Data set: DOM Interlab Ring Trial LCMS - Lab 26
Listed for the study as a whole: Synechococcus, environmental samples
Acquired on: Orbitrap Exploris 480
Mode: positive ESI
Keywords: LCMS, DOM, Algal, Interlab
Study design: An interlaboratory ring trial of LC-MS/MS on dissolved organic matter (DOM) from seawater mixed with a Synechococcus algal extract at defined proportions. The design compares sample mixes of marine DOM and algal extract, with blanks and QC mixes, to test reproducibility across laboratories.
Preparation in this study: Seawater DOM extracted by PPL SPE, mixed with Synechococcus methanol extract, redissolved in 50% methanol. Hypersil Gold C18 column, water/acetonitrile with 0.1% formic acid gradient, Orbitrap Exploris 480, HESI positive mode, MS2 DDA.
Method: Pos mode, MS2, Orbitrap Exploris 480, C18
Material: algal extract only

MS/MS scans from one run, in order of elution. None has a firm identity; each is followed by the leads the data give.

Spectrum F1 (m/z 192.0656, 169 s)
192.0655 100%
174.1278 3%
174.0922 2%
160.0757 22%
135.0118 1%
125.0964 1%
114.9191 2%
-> Best ion formula, uncertain: C10H10NO3+.

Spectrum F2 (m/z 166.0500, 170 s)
166.0500 21% "precursor"
149.0709 5%
142.9784 14%
142.9669 13%
138.0913 6%
138.0550 100% "C7H8NO2+ loss of CO"
124.0872 7%
120.0808 10%
95.0492 16% "C6H7O+ loss of C2HNO2"
82.9697 4%
67.0543 17% "C5H7+ loss of C3HNO3"
-> Best ion formula, uncertain: C8H8NO3+. Possibly formed in the source.

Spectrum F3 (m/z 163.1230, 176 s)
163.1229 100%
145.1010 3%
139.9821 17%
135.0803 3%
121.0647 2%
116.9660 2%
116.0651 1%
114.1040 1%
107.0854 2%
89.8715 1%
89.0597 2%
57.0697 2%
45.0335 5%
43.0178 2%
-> Fragments with one fitting formula: 107.0854 C8H11+, 57.0697 C4H9+.

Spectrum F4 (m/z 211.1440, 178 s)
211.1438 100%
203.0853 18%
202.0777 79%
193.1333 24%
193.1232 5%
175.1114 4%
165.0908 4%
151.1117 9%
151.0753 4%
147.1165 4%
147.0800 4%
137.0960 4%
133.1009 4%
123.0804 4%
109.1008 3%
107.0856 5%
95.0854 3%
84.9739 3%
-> Best ion formula, uncertain: C11H19N2O2+. This ion alone may not settle the call.

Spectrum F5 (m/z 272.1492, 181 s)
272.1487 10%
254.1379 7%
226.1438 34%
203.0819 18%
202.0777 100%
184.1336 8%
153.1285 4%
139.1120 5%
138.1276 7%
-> Losses from the precursor: CH2O2 to 226.1438. Fragments with one fitting formula: 138.1276 C9H16N+.

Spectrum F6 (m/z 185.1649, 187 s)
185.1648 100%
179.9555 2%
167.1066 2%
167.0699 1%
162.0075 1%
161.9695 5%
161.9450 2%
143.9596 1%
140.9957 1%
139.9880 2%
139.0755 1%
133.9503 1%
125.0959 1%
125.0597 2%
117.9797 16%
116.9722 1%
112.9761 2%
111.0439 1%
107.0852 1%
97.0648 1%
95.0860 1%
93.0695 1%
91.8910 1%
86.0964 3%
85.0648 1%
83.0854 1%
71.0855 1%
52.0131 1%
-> Fragments with one fitting formula: 125.0959 C8H13O+, 97.0648 C6H9O+, 95.0860 C7H11+, 86.0964 C5H12N+, 85.0648 C5H9O+. Possible markers: 86.0964 (leucine or isoleucine immonium).

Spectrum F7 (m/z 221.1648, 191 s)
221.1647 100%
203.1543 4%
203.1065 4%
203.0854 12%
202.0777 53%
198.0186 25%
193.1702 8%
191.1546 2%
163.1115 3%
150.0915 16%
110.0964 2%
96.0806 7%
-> Ion formula C13H21N2O+; adduct and structure open. This ion alone may not settle the call.

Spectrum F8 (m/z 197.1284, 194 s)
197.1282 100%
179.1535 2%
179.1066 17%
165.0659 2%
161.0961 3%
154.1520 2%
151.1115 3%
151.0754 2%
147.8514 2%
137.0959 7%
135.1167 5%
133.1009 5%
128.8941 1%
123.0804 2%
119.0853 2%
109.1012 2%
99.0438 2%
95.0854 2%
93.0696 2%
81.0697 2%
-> Best ion formula, uncertain: C10H17N2O2+. This ion alone may not settle the call.

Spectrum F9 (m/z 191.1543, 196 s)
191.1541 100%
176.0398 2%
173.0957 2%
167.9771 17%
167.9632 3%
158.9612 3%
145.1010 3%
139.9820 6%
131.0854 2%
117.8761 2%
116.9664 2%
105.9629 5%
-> Fragments with one fitting formula: 145.1010 C11H13+, 131.0854 C10H11+.

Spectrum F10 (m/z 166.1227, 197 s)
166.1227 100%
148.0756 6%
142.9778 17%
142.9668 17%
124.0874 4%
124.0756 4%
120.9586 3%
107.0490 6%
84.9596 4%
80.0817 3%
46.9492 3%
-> Best ion formula, uncertain: C10H16NO+.

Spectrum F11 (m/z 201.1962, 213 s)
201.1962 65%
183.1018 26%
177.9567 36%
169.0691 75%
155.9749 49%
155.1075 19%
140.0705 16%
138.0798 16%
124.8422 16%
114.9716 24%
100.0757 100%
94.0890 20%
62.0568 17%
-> Fragments with one fitting formula: 100.0757 C5H10NO+.

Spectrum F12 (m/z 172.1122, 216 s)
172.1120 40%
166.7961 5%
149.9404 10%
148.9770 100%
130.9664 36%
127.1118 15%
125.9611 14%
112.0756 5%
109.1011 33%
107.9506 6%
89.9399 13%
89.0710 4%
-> Likely inorganic or metal-containing ion.

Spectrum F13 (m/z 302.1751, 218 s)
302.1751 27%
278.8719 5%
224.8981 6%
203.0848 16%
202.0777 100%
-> Ranked ion formulas (unconfirmed): C18H24NO3+, score 0.23.

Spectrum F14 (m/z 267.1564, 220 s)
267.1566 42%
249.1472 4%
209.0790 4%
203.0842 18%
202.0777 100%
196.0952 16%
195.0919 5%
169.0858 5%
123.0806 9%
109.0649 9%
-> Unknown.

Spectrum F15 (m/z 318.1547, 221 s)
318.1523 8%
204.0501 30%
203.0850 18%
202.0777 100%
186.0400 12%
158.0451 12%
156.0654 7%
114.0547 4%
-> Fragments with one fitting formula: 158.0451 C6H8NO4+, 156.0654 C7H10NO3+.
